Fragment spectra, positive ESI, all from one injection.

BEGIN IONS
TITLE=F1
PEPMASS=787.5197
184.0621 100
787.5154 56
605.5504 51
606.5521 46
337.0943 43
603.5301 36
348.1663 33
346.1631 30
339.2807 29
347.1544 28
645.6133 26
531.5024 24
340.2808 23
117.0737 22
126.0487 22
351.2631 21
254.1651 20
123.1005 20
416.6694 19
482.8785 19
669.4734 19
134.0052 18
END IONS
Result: Best ion formula, uncertain: C44H77NaO8P+. This ion alone may not settle the call. tR 9.5 min.

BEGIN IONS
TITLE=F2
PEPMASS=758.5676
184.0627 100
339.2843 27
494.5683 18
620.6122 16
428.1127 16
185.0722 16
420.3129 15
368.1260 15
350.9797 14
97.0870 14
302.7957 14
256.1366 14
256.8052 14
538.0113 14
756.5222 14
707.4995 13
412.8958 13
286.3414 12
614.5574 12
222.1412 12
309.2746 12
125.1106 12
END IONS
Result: Best ion formula, uncertain: C42H81NO8P+. Some main peaks are unassigned, so the spectrum may be mixed. tR 9.2 min.

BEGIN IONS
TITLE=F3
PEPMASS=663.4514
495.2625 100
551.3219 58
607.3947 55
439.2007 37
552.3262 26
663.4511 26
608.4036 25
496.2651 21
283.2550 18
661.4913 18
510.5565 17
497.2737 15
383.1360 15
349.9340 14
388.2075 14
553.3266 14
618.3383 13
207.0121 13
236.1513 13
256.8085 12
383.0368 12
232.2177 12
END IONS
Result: Tentatively Tris(2,4-di-tert-butylphenyl)phosphate, CC(C)(C)c1ccc(OP(=O)(Oc2ccc(C(C)(C)C)cc2C(C)(C)C)Oc2ccc(C(C)(C)C)cc2C(C)(C)C)c(C(C)(C)C)c1 (C42H63O4P, [M+H]+). Some main peaks are unassigned, so the spectrum may be mixed. tR 11.4 min.

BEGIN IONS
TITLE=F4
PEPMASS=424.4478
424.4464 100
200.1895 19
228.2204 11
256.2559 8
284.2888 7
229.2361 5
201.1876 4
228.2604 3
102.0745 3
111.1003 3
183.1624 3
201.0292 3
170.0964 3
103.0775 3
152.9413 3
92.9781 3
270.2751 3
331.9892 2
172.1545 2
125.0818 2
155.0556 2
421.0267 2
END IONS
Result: Fragments with one fitting formula: 172.1545 C7H18N5+, 170.0964 C12H12N+. tR 10.8 min.

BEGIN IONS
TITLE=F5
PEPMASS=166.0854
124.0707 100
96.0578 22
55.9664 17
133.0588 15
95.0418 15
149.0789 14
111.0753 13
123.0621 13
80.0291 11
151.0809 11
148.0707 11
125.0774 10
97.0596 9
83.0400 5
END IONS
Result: Best ion formula, uncertain: C9H12NO2+. Some main peaks are unassigned, so the spectrum may be mixed. tR 12.6 min.

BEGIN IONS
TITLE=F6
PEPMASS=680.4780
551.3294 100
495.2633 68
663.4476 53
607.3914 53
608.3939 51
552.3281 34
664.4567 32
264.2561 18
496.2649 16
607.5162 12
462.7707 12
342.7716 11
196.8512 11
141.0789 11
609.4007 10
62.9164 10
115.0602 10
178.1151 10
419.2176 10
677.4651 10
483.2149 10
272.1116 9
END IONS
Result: Best ion formula, uncertain: C42H67NO4P+. This scan alone may not settle the call. tR 9.7 min.

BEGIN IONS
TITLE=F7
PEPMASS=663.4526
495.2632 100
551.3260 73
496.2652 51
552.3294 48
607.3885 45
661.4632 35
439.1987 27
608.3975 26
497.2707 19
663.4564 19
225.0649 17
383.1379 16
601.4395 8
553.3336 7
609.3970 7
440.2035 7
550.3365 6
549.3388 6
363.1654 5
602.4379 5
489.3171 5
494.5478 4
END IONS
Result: [M+H]+ of C42H63O4P, probably Tris(2,4-di-tert-butylphenyl)phosphate, CC(C)(C)c1ccc(OP(=O)(Oc2ccc(C(C)(C)C)cc2C(C)(C)C)Oc2ccc(C(C)(C)C)cc2C(C)(C)C)c(C(C)(C)C)c1. Class: Organic phosphoric acids and derivatives. (p = 0.81). tR 9.9 min.
Peak assignments: 383.1379 C22H24O4P+; 495.2632 C30H40O4P+; 551.3260 C34H48O4P+; 607.3885 C38H56O4P+ (C4H8 lost); 608.3975 C38H57O4P+•; 663.4564 C42H64O4P+ precursor
Candidates for C42H63O4P [M+H]+, with the chance of each: 81% Tris(2,4-di-tert-butylphenyl)phosphate, CC(C)(C)c1ccc(OP(=O)(Oc2ccc(C(C)(C)C)cc2C(C)(C)C)Oc2ccc(C(C)(C)C)cc2C(C)(C)C)c(C(C)(C)C)c1; 19% not listed

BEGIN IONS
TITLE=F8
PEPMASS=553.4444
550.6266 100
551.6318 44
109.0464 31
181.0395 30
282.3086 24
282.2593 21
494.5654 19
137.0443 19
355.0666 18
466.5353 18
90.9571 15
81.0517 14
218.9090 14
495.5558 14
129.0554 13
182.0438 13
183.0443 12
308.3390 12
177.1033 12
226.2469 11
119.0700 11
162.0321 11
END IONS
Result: Fragments with one fitting formula: 129.0554 C6H9O3+, 119.0700 C5H11O3+. tR 10.1 min.

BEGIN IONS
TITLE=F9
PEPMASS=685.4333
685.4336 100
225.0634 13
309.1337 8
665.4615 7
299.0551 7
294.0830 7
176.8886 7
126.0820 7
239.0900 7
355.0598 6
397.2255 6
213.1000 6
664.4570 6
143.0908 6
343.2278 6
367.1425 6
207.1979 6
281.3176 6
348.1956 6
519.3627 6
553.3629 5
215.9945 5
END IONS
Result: Best ion formula, uncertain: C42H63NaO4P+. This ion alone may not settle the call. tR 9.7 min.

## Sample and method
MS platform: maXis
Sample: method: C18 reversed-phase, positive ESI, maXis qTOF; run type: blank
Project: Cross Sectional CF Sputum Samples
Keywords: cystic fibrosis, sputum
